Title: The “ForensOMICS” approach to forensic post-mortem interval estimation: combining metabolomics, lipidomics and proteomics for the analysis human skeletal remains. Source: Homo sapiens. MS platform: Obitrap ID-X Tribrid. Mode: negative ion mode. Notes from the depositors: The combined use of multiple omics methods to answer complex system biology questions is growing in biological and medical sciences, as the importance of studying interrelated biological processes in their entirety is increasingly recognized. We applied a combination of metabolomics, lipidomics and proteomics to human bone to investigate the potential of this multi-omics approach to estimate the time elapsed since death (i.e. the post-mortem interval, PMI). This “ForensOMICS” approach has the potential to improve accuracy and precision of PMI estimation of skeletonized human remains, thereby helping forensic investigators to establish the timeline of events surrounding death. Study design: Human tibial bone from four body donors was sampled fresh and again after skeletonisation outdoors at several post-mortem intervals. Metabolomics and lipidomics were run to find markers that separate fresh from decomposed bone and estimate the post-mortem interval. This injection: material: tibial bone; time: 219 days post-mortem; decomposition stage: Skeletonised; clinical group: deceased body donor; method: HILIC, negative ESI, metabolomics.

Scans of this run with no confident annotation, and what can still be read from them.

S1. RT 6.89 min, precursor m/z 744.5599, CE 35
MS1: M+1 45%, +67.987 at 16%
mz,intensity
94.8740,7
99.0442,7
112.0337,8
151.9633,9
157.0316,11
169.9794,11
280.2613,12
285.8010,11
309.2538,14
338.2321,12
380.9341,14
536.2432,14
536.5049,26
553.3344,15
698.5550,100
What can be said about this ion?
The ion is C41H78NO10-. Likely class: Sphingolipids. A better scan would help confirm this.
Fragment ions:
  99.0442 C5H7O2-
  280.2613 C18H34NO-
  338.2321 C19H32NO4-
  536.5049 C34H66NO3-
  698.5550 C40H76NO8- loss of CH2O2

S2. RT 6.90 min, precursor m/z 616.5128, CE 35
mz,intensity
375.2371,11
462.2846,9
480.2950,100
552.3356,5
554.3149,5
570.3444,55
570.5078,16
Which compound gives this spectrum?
The ion is C35H70NO7-. A better scan would help confirm this. Much of the strong signal is not assigned to this ion. The spectrum may be mixed.

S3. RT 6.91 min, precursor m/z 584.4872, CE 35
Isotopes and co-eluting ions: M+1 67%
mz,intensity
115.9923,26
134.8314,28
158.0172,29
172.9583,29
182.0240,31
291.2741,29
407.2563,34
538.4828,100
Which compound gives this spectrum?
Ion formula probably C34H66NO6-.

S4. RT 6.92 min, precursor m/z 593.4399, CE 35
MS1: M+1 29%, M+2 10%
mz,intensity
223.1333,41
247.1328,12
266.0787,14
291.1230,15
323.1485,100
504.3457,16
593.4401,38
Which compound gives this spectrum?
C35H61O7-; most likely C35H62O7 as [M-H]-. No structure assigned.
Fragment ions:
  223.1333 C13H19O3-
  247.1328 C15H19O3-
  291.1230 C16H19O5-
  323.1485 C17H23O6-
  593.4401 C35H61O7- precursor

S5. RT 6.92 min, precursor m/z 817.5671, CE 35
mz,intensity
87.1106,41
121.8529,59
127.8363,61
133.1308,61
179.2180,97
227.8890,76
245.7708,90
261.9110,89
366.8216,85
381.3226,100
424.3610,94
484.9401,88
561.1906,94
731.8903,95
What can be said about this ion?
Ion formula probably C41H83N2NaO10P-. This ion alone may not settle the call. Much of the strong signal is not assigned to this ion.

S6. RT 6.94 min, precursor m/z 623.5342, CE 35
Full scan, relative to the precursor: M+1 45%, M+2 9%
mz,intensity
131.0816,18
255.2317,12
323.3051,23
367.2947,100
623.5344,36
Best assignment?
C37H71N2O5-; most likely C37H72N2O5 as [M-H]-. No structure assigned. Likely class: Carboxylic acids and derivatives.
Chance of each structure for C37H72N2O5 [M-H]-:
  CCCCCCCCCCCCCCCC(=O)OC(CCCCCCCC)CCCCCCC(=O)NC(CCCN)C(=O)O (0.29)
  CCCCCCCCCCCCCCCC(=O)OC(CCCCCCCCCCCCC)CC(=O)NC(CCCN)C(=O)O (0.22)
  none of these (0.49)
Fragment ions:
  131.0816 C5H11N2O2-
  255.2317 C16H31O2-
  323.3051 C20H39N2O-
  367.2947 C21H39N2O3-
  623.5344 C37H71N2O5- precursor

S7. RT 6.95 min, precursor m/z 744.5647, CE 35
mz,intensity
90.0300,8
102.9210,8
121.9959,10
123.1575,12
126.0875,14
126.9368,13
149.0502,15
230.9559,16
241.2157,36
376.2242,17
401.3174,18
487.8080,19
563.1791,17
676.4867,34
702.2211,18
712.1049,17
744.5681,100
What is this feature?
The ion is C41H78NO10-. A better scan would help confirm this. The spectrum may be mixed.

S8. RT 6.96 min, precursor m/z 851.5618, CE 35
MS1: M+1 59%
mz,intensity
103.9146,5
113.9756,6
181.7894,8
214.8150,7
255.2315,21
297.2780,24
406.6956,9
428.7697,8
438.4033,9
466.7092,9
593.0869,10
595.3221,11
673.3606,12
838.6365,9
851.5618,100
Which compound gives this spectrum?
Ion formula probably C44H84O13P-. A better scan would help confirm this.

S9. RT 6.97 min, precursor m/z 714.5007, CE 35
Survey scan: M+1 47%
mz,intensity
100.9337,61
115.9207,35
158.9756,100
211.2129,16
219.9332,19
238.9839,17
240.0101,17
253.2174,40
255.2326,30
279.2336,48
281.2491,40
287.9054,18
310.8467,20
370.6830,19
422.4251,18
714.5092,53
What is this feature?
The ion is C39H73NO8P-. A better scan would help confirm this. Much of the strong signal is not assigned to this ion.

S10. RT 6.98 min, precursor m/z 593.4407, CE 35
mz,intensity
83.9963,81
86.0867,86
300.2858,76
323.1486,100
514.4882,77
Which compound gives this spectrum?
Ion formula probably C35H61O7-. A better scan would help confirm this. Much of the strong signal is not assigned to this ion. The spectrum may be mixed.

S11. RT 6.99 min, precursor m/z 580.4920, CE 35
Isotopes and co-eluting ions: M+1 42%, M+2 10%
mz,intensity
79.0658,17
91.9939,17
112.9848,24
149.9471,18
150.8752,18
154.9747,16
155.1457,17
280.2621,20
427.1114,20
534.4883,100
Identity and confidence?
Ion formula probably C35H66NO5-.

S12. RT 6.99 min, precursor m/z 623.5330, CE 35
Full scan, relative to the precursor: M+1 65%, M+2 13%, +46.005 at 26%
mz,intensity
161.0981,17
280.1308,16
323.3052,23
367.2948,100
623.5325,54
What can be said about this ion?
C37H71N2O5-; most likely C37H72N2O5 as [M-H]-. No structure assigned.
Chance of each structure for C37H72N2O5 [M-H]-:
  CCCCCCCCCCCCCCCC(=O)OC(CCCCCCCCCCCCC)CC(=O)NC(CCCN)C(=O)O (0.34)
  CCCCCCCCCCCCCCCC(=O)OC(CCCCCCCC)CCCCCCC(=O)NC(CCCN)C(=O)O (0.19)
  CCCCCCCCCCCCCCCC(=O)OC(CCCCCCCCCCCCC)CC(=O)NCCCC(N)C(=O)O (0.03)
  none of these (0.44)
Fragment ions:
  161.0981 C11H13O-
  323.3052 C20H39N2O-
  367.2948 C21H39N2O3-
  623.5325 C37H71N2O5- precursor

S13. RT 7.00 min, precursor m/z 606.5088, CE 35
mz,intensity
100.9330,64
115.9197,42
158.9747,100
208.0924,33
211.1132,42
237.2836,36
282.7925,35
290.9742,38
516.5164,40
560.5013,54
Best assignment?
Ion formula probably C37H68NO5-. Much of the strong signal is not assigned to this ion. The spectrum may be mixed.

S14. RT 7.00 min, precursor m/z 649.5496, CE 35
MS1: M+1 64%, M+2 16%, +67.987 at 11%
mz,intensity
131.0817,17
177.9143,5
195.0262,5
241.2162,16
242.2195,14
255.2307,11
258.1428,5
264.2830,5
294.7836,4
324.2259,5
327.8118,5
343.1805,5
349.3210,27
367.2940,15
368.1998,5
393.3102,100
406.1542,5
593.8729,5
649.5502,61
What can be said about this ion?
Tentatively CCCCCCCCC=CC(CCCCCCC(=O)NC(CCCN)C(=O)O)OC(=O)CCCCCCCCCCCCCCC or a related isomer (C39H74N2O5, [M-H]-). Likely class: Carboxylic acids and derivatives.
Chance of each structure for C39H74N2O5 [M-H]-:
  CCCCCCCCC=CC(CCCCCCC(=O)NC(CCCN)C(=O)O)OC(=O)CCCCCCCCCCCCCCC (0.62)
  none of these (0.38)
Fragment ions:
  131.0817 C5H11N2O2-
  241.2162 C15H29O2-
  255.2307 C16H31O2-
  349.3210 C22H41N2O-
  367.2940 C21H39N2O3-
  393.3102 C23H41N2O3-
  649.5502 C39H73N2O5- precursor

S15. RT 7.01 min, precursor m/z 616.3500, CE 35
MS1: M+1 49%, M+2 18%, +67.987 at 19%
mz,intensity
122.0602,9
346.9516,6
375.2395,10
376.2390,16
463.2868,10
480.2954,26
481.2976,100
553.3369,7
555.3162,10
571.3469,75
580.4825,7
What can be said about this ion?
Formula candidates: C34H50NO9- (score 0.13, explains 89%).

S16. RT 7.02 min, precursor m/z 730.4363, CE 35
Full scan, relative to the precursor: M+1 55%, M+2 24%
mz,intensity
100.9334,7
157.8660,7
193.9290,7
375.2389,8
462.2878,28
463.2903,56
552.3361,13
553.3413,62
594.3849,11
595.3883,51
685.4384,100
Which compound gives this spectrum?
Formula candidates: C37H64NO13- (score 0.32, explains 86%).

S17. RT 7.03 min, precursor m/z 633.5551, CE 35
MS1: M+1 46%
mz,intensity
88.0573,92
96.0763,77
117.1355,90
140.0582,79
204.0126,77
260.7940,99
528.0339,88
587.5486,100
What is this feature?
Ion formula probably C39H73N2O4-. Much of the strong signal is not assigned to this ion.

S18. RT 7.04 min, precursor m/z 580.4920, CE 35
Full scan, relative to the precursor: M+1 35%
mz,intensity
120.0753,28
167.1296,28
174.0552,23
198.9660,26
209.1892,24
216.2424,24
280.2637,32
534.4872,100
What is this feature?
Ion formula probably C35H66NO5-.
Fragment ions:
  174.0552 C10H8NO2-
  209.1892 C14H25O-
  280.2637 C18H34NO-
  534.4872 C34H64NO3- loss of CH2O2

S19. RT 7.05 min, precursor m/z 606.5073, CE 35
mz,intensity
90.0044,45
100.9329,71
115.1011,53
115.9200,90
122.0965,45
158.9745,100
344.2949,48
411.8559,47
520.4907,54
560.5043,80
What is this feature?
Ion formula probably C37H68NO5-. Much of the strong signal is not assigned to this ion. The spectrum may be mixed.
